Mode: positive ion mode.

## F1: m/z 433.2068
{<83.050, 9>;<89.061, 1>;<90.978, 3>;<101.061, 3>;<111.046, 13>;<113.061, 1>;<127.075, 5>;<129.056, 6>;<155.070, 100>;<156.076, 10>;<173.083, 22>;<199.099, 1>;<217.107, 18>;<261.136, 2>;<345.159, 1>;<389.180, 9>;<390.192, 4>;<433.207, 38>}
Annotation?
Tentative composition C20H33O10+. Another ion of the same compound would help confirm this. Confidence 0.84. Observed at 4.3 min.
Peaks:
  m/z 433.207 C20H33O10+ (precursor)
  m/z 217.107 C10H17O5+
  m/z 155.070 C8H11O3+
  m/z 127.075 C7H11O2+
  m/z 83.050 C5H7O+

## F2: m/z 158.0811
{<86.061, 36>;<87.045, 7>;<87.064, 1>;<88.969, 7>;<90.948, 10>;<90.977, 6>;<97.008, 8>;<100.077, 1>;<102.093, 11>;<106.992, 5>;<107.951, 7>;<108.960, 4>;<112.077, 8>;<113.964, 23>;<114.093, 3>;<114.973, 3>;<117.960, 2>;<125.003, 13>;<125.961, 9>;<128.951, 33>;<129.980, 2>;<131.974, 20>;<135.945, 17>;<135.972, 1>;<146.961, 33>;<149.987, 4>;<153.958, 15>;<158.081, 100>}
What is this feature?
Composition C7H12NO3+; not identified further. Another ion of the same compound would help confirm this. Some main peaks are unassigned, so the spectrum may be mixed. Observed at 4.3 min.

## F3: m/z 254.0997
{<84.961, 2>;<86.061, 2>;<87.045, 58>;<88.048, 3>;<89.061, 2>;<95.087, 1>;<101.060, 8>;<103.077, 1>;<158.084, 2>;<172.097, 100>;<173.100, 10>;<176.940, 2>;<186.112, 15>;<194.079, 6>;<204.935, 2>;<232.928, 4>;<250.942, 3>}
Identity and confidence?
[M+Na]+ of C10H17NO5; best candidate, uncertain: 2-[acetyl(2-acetyloxyethyl)amino]ethyl acetate, CC(=O)OCCN(CCOC(C)=O)C(C)=O. Confidence 0.65. Observed at 4.3 min.
Possible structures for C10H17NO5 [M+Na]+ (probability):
  2-[acetyl(2-acetyloxyethyl)amino]ethyl acetate, CC(=O)OCCN(CCOC(C)=O)C(C)=O, p=65%
  none of these, p=35%
Peaks:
  m/z 194.079 C8H13NNaO3+ (loss of C2H4O2)
  m/z 186.112 C9H16NO3+ (loss of CHNaO2)
  m/z 172.097 C8H14NO3+ (loss of C2H3NaO2)
  m/z 101.060 C5H9O2+
  m/z 87.045 C4H7O2+

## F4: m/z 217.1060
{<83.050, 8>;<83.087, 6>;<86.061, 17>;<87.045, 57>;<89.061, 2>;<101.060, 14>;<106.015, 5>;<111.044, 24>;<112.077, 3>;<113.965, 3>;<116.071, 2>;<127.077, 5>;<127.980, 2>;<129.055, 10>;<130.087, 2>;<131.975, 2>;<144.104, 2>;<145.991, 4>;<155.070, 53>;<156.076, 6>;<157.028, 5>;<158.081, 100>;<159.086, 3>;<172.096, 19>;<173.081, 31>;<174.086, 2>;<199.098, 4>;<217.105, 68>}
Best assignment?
Tentative composition C9H14N4NaO+. This spectrum alone may not be enough to confirm it. Observed at 4.3 min.

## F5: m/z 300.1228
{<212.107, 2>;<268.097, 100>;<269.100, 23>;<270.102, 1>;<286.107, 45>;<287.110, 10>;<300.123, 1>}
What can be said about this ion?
Composition C17H18NO4+; not identified further. Observed at 4.3 min.

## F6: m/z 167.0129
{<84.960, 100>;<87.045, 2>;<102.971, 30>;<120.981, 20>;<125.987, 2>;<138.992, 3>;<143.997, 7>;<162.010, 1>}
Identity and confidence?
Reads as inorganic or metal-containing ion. Confidence 0.80. Observed at 4.4 min.

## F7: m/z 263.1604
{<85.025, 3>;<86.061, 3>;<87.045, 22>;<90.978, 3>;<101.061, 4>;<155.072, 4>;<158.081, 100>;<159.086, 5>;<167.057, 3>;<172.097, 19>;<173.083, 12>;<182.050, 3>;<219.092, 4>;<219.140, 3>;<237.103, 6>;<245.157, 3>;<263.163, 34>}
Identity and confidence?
Tentative composition C11H23N2O5+. Confidence 0.80. Observed at 4.4 min.
Possible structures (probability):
  NCCOCCOCCNC(=O)CCCC(=O)O as [M+H]+, p=6%
  2-(butanoylamino)-5-ethoxy-5-oxopentanoic acid, CCCC(=O)NC(CCC(=O)OCC)C(=O)O as [M+NH4]+, p=6%
  none of these, p=88%
Peaks:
  m/z 263.163 C11H23N2O5+ (precursor)
  m/z 173.083 C11H11NO+•
  m/z 172.097 C8H14NO3+ (loss of C3H9NO2)
  m/z 158.081 C7H12NO3+
  m/z 87.045 C4H7O2+

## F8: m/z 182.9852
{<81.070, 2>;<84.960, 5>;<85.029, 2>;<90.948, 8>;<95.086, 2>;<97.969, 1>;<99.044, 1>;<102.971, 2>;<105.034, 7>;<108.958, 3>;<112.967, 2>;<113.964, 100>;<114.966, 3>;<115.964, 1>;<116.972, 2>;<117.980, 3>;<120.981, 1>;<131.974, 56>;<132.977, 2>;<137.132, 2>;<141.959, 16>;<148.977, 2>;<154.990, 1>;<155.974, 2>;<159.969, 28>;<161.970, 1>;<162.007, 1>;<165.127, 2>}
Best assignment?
Reads as inorganic or metal-containing ion. Confidence 0.80. Observed at 4.4 min.

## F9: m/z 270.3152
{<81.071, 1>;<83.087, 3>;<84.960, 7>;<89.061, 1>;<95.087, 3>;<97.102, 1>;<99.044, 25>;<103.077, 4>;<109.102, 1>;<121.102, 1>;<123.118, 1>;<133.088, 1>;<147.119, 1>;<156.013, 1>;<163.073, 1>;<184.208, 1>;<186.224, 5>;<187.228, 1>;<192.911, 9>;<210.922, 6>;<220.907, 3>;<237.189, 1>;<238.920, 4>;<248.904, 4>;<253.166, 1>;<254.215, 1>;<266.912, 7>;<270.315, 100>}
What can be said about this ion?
Tentative composition C18H40N+. A better scan would help confirm this. Observed at 4.4 min.

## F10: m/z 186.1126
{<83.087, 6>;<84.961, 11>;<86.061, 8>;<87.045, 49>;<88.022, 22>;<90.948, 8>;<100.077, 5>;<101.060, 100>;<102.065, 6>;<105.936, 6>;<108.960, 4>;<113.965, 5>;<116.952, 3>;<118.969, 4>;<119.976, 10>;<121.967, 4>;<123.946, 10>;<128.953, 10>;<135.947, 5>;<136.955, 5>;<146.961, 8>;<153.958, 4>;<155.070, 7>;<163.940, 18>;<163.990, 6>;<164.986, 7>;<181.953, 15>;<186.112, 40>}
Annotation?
Tentative composition C9H16NO3+. Confidence 0.78. Observed at 4.4 min.
Peaks:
  m/z 186.112 C9H16NO3+ (precursor)
  m/z 155.070 C8H11O3+ (loss of CH5N)
  m/z 101.060 C5H9O2+ (loss of C4H7NO)
  m/z 87.045 C4H7O2+ (loss of C5H9NO)
  m/z 86.061 C4H8NO+

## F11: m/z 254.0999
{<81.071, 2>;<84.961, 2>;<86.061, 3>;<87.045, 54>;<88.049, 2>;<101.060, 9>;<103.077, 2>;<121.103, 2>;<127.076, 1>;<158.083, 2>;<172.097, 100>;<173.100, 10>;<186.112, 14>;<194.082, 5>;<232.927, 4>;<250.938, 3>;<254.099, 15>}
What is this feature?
[M+Na]+ of C10H17NO5; best candidate, uncertain: 2-[acetyl(2-acetyloxyethyl)amino]ethyl acetate, CC(=O)OCCN(CCOC(C)=O)C(C)=O. Confidence 0.65. Observed at 4.4 min.
Possible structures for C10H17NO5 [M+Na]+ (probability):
  2-[acetyl(2-acetyloxyethyl)amino]ethyl acetate, CC(=O)OCCN(CCOC(C)=O)C(C)=O, p=65%
  none of these, p=35%
Peaks:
  m/z 254.099 C10H17NNaO5+ (precursor)
  m/z 194.082 C10H12NO3+ (loss of H5NaO2)
  m/z 186.112 C9H16NO3+ (loss of CHNaO2)
  m/z 172.097 C8H14NO3+ (loss of C2H3NaO2)
  m/z 101.060 C5H9O2+
  m/z 87.045 C4H7O2+

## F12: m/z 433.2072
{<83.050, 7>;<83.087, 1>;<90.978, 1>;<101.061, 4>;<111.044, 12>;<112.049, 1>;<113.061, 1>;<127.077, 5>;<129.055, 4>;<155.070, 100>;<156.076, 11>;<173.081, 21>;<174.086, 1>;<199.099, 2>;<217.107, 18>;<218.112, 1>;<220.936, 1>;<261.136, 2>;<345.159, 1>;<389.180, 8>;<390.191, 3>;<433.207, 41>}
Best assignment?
[M+H]+ of C20H32O10; best candidate, uncertain: 1,4,7,14,17,20-hexaoxacyclohexacosane-8,13,21,26-tetrone, O=C1CCCCC(=O)OCCOCCOC(=O)CCCCC(=O)OCCOCCO1. Confidence 0.67. Observed at 4.4 min.
Possible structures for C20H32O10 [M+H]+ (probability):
  1,4,7,14,17,20-hexaoxacyclohexacosane-8,13,21,26-tetrone, O=C1CCCCC(=O)OCCOCCOC(=O)CCCCC(=O)OCCOCCO1, p=67%
  none of these, p=33%
Peaks:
  m/z 433.207 C20H33O10+ (precursor)
  m/z 217.107 C10H17O5+
  m/z 173.081 C8H13O4+
  m/z 155.070 C8H11O3+
  m/z 129.055 C6H9O3+
  m/z 111.044 C6H7O2+
  m/z 83.050 C5H7O+

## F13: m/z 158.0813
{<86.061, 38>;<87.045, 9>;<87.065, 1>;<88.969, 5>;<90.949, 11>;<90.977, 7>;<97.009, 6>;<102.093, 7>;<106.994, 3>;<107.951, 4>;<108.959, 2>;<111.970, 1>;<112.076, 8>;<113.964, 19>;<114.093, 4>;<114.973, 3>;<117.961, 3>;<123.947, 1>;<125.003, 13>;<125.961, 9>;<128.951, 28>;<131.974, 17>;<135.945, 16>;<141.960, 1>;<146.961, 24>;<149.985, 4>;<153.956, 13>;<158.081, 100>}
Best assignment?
Tentative composition C7H12NO3+. Possibly formed in the source. Observed at 4.4 min.

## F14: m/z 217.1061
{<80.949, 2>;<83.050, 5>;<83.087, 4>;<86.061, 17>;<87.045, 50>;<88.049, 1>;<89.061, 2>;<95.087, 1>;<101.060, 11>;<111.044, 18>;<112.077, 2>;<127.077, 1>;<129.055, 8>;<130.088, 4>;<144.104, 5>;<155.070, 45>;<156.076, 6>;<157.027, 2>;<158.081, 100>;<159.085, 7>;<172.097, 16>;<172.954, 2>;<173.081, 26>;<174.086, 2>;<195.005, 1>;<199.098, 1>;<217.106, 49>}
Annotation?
[M+Na]+ of C9H14N4O; best candidate, uncertain: Azimexon, CC(C)(N1CC1C#N)N1CC1C(N)=O. This spectrum alone may not be enough to confirm it. Confidence 0.54. Observed at 4.4 min.
Possible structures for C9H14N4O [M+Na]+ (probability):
  Azimexon, CC(C)(N1CC1C#N)N1CC1C(N)=O, p=54%
  none of these, p=46%
Peaks:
  m/z 217.106 C9H14N4NaO+ (precursor)
  m/z 173.081 C7H10N4Na+ (loss of C2H4O)
  m/z 158.081 C8H11N2Na+•
  m/z 86.061 C4H8NO+

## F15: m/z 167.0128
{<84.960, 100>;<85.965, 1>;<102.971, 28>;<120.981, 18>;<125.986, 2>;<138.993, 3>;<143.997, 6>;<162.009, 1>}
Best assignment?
Reads as inorganic or metal-containing ion. Confidence 0.80. Observed at 4.5 min.

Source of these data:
Mass spectrometer: Q-Exactive
This injection: method: Q-Exactive LC-MS/MS; run type: pooled QC
Title: 3D-Maize I
MassIVE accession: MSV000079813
